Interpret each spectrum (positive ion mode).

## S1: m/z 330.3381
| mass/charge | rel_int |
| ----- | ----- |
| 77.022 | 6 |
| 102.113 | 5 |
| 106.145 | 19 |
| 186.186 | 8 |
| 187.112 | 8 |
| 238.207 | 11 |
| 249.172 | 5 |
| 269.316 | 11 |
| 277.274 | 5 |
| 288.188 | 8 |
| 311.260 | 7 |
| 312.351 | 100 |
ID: Tentative composition C20H44NO2+. Some main peaks are unassigned, so the spectrum may be mixed. Retention time: 1539 s.

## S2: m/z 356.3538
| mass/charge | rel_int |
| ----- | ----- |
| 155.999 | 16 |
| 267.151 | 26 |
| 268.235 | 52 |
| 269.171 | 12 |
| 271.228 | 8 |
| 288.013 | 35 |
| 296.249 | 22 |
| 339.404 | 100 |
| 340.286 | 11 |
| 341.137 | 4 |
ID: Tentative composition C22H46NO2+. Some main peaks are unassigned, so the spectrum may be mixed. Retention time: 1541 s.

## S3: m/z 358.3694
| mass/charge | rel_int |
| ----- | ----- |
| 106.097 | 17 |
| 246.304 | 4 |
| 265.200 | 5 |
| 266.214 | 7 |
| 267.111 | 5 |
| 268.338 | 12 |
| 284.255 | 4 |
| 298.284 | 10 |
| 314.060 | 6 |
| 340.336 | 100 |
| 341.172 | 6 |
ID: Tentative composition C22H48NO2+. Confidence 0.86. Retention time: 1541 s.
Candidates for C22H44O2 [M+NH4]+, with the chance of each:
Butyl stearate, CCCCCCCCCCCCCCCCCC(=O)OCCCC: 10%
behenic-acid, CCCCCCCCCCCCCCCCCCCCCC(=O)O: 7%
octyl tetradecanoate, CCCCCCCCCCCCCC(=O)OCCCCCCCC: 3%
something else: 80%

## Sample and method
Source: Homo sapiens
Instrument: LTQ Orbitrap Velos
Time: 48 h
Strain: HEK293T
Material: cells
Treatment: viral protein orf7a plasmid
Project: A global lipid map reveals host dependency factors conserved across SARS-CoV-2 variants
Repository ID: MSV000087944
